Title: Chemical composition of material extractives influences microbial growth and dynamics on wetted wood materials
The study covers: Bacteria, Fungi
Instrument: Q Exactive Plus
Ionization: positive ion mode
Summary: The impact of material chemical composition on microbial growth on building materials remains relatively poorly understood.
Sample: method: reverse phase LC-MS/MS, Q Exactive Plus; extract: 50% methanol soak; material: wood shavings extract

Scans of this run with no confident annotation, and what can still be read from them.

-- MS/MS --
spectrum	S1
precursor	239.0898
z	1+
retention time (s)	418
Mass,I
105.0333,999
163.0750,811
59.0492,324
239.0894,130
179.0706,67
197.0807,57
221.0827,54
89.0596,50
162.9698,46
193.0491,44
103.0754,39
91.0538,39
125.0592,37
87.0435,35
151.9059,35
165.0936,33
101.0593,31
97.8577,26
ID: [M+Na]+ of C10H16O5; best candidate, uncertain: Lactone G (AA-DEG), O=C1CCCCC(=O)OCCOCCO1. Another ion of the same compound would help confirm this. Confidence 0.57.

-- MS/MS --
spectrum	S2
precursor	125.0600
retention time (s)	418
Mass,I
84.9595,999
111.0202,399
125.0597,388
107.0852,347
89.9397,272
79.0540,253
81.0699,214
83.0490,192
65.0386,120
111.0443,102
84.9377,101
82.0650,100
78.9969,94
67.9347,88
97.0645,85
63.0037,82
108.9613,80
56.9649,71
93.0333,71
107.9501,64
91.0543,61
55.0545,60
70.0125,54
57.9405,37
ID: Assigned ions: 81.0699 C6H9+, 79.0540 C6H7+. The ion is C7H9O2+.

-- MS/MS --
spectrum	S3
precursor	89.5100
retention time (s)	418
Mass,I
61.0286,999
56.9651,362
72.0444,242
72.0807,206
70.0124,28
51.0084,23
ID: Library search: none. No confident formula.

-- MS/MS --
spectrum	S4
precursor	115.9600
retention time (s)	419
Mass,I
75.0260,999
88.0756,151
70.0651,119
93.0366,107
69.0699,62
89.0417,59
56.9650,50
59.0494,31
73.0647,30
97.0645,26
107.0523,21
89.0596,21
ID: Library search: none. No confident formula.

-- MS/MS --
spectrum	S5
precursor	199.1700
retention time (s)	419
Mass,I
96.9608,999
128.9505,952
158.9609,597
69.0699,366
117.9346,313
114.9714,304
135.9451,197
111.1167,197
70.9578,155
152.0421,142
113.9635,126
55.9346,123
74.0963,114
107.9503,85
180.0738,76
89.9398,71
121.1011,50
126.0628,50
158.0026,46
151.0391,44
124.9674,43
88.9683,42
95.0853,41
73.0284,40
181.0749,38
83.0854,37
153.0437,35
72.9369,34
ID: Peaks explained: 121.1011 C9H13+, 111.1167 C8H15+, 95.0853 C7H11+, 69.0699 C5H9+. Tentative composition C12H23O2+. Much of the strong signal is not assigned to this ion.

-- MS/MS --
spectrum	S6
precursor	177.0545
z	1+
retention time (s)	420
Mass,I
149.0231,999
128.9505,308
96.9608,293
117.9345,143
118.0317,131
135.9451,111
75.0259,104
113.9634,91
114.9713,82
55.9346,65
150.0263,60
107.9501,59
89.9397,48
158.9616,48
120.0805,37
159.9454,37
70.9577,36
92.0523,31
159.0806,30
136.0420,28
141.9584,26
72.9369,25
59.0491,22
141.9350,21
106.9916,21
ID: [M+H-H2O]+ of C10H10O4; probably Monoethyl phthalate, CCOC(=O)c1ccccc1C(=O)O or a near isomer. Much of the strong signal is not assigned to this ion.

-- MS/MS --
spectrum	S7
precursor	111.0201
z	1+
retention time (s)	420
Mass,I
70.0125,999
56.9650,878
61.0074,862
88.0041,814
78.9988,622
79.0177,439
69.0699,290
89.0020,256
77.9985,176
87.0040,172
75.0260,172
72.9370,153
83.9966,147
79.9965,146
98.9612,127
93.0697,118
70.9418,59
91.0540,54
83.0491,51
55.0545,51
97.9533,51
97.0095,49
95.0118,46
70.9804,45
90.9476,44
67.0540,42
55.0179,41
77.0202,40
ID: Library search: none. No confident formula.

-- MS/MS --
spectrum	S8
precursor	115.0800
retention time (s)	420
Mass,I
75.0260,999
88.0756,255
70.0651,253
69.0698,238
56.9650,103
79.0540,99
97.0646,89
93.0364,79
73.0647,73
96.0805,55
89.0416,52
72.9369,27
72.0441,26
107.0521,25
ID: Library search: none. No confident formula.

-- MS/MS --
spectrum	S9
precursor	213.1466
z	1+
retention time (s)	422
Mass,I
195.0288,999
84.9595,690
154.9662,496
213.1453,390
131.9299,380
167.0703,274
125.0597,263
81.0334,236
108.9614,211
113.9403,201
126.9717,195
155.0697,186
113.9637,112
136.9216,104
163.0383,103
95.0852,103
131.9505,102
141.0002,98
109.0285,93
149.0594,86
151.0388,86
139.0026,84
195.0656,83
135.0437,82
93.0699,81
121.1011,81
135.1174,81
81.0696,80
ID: Tentative composition C10H22NaO3+. Another ion of the same compound would help confirm this. Much of the strong signal is not assigned to this ion.

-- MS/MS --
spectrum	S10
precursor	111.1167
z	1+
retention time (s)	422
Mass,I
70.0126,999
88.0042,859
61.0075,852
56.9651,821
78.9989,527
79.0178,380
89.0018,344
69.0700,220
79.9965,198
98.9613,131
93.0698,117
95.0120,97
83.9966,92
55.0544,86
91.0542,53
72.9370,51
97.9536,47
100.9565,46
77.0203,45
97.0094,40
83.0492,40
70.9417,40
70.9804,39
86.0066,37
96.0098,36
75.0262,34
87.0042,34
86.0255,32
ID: Tentative composition C8H15+. The call may need more than this one scan. Much of the strong signal is not assigned to this ion.

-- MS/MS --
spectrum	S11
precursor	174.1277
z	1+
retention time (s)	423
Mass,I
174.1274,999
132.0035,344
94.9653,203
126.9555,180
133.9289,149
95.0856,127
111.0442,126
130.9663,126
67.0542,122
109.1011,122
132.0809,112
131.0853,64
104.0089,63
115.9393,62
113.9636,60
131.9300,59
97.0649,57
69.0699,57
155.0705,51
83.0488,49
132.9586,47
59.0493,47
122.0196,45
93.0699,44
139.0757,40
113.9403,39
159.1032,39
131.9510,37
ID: Tentative composition C12H16N+. This scan alone may not settle the call.

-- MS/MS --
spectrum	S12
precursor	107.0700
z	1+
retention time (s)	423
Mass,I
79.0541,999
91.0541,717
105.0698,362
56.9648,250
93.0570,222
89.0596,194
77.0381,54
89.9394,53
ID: The ion is C4H11O3+. Much of the strong signal is not assigned to this ion.

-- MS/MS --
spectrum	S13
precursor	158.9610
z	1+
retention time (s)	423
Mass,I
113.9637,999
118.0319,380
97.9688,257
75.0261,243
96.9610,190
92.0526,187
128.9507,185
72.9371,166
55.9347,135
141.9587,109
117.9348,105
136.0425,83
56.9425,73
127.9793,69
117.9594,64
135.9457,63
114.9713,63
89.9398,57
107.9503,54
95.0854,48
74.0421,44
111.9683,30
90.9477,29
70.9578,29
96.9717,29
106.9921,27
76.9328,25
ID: Reads as inorganic or metal-containing ion. Confidence 0.80.

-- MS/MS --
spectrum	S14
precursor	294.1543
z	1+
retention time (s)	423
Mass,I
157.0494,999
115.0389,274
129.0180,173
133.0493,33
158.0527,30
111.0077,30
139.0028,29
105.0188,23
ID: Likely Triethyl citrate, CCOC(=O)CC(O)(CC(=O)OCC)C(=O)OCC (C12H20O7, [M+NH4]+). Confidence 0.88.
Structure candidates for C12H20O7 [M+NH4]+, most likely first: Triethyl citrate, CCOC(=O)CC(O)(CC(=O)OCC)C(=O)OCC: 0.88; not listed: 0.12

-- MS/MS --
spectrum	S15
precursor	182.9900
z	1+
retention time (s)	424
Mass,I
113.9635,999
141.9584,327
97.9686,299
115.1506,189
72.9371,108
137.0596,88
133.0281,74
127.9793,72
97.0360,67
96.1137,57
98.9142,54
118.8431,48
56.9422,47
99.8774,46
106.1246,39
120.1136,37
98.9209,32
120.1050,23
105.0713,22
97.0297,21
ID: Reads as inorganic or metal-containing ion. This scan alone may not settle the call. Confidence 0.74.

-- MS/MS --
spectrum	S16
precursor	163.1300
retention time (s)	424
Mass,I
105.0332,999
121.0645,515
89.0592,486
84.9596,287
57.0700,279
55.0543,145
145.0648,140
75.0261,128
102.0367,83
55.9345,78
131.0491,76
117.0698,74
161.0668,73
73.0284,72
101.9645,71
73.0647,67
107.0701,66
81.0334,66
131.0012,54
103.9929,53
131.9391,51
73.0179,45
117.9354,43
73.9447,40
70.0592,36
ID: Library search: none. No confident formula. Low-mass fragments fit 89.0592 C4H9O2+.

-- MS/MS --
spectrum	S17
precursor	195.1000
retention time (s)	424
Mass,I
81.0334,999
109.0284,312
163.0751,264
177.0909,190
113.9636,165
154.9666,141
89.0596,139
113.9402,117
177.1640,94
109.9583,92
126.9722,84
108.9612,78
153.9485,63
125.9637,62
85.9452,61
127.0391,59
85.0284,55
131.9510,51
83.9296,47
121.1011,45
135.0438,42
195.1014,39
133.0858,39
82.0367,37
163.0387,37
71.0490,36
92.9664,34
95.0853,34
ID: Main product ions: 163.0751 C10H11O2+, 109.0284 C6H5O2+, 81.0334 C5H5O+. Ion C11H15O3+, likely [M+H]+ of C11H14O3; structure open. Confidence 0.81.

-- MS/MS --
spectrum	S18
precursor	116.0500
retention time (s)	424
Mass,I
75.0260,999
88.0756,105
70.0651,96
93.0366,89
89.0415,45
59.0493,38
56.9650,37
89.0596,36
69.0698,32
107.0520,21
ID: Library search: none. No confident formula.

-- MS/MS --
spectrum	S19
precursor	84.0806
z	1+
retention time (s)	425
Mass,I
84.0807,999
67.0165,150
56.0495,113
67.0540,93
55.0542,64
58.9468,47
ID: Ion C5H10N+, likely [M+H]+ of C5H9N; structure open. Confidence 0.91.
Structure candidates for C5H9N [M+H]+, most likely first: 2-methyl-5-azabicyclo[2.1.0]pentane, CC1CC2NC12: 0.15; 1,2,3,6-Tetrahydropyridine, C1=CCNCC1: 0.15; 2-ethylidenecyclopropan-1-amine, CC=C1CC1N: 0.13; not listed: 0.57
